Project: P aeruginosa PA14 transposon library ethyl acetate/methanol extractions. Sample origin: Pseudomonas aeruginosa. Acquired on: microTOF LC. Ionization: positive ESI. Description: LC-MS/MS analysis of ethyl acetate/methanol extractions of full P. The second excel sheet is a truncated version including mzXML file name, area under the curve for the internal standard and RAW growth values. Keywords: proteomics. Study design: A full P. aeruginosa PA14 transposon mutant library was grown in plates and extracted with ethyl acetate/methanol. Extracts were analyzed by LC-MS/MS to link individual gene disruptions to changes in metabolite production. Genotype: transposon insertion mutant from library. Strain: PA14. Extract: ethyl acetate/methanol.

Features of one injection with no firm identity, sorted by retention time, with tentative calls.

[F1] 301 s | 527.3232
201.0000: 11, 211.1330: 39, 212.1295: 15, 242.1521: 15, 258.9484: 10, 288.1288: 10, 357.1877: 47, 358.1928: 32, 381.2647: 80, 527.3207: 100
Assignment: [M+Na]+ of C26H48O9; a weak lead is Rha-C10-C10, CCCCCCCC(CC(=O)O)OC(=O)CC(CCCCCCC)OC1OC(C)C(O)C(O)C1O or something close to it. A better scan would help confirm this. (p = 0.66).
Annotated peaks: 201.0000 C5H6NaO7+; 211.1330 C12H19O3+; 527.3207 C26H48NaO9+ precursor
Chance of each structure for C26H48O9 [M+Na]+: Rha-C10-C10, CCCCCCCC(CC(=O)O)OC(=O)CC(CCCCCCC)OC1OC(C)C(O)C(O)C1O 0.66; CCCCCCCCC(OC(=O)CC(CCCCCCC)OC1OC(C)C(O)C(O)C1O)C(=O)O 0.03; something else 0.31

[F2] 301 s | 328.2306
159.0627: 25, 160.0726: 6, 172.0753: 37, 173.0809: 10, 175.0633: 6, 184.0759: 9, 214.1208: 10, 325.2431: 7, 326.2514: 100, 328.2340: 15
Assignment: Ion formula probably C21H30NO2+. A better scan would help confirm this. Some main peaks are unassigned, so the spectrum may be mixed.

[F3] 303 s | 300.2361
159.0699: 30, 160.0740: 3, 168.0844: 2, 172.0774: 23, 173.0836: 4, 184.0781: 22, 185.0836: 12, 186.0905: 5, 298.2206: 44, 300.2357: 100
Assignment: Ion formula C20H30NO+; adduct and structure open.

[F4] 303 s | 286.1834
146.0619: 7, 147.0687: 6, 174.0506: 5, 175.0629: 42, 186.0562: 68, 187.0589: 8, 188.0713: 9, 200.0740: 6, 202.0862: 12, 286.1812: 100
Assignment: Likely calcium adduct ion: CaC15H29NNa+. (p = 0.79)

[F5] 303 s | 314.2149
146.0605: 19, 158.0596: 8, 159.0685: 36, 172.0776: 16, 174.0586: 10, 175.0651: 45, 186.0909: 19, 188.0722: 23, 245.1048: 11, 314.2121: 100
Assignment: Ion C20H28NO2+, likely [M+H]+ of C20H27NO2; structure open. Likely class: Quinolines and derivatives. (p = 0.88).
Annotated peaks: 146.0605 C9H8NO+; 158.0596 C10H8NO+; 172.0776 C11H10NO+; 186.0909 C12H12NO+; 188.0722 C11H10NO2+; 314.2121 C20H28NO2+ precursor
Chance of each structure for C20H27NO2 [M+H]+: 1-hydroxy-2-[(Z)-undec-4-enyl]quinolin-4-one, CCCCCCC=CCCCc1cc(=O)c2ccccc2n1O 0.21; CCCCCCC=CCCCc1[nH]c2ccccc2c(=O)c1O (in silico) 0.03; something else 0.76

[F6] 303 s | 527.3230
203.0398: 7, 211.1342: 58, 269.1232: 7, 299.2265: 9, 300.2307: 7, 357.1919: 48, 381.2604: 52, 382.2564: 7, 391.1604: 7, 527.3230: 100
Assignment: [M+Na]+ of C26H48O9; a weak lead is Rha-C10-C10, CCCCCCCC(CC(=O)O)OC(=O)CC(CCCCCCC)OC1OC(C)C(O)C(O)C1O or something close to it. A better scan would help confirm this. (p = 0.67).
Annotated peaks: 203.0398 C4H11O9+; 211.1342 C12H19O3+; 269.1232 C10H21O8+; 381.2604 C20H38NaO5+; 527.3230 C26H48NaO9+ precursor
Chance of each structure for C26H48O9 [M+Na]+: Rha-C10-C10, CCCCCCCC(CC(=O)O)OC(=O)CC(CCCCCCC)OC1OC(C)C(O)C(O)C1O 0.67; CCCCCCCCC(OC(=O)CC(CCCCCCC)OC1OC(C)C(O)C(O)C1O)C(=O)O 0.03; something else 0.30

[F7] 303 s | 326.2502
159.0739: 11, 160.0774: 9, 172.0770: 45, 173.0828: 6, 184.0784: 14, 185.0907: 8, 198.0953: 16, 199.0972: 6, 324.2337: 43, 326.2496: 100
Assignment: Ion C22H32NO+, likely [M+H]+ of C22H31NO; structure open.

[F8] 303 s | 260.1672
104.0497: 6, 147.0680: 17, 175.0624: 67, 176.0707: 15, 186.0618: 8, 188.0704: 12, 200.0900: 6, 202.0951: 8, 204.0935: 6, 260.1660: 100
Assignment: Tentatively 2-heptyl-3-hydroxy-4(1H)-Quinolone, CCCCCCCc1nc2ccccc2c(O)c1O (C16H21NO2, [M+H]+). (p = 0.67).
Annotated peaks: 104.0497 C7H6N+; 176.0707 C10H10NO2+; 188.0704 C11H10NO2+; 260.1660 C16H22NO2+ precursor
Chance of each structure for C16H21NO2 [M+H]+: 2-heptyl-3-hydroxy-4(1H)-Quinolone, CCCCCCCc1nc2ccccc2c(O)c1O 0.67; something else 0.33
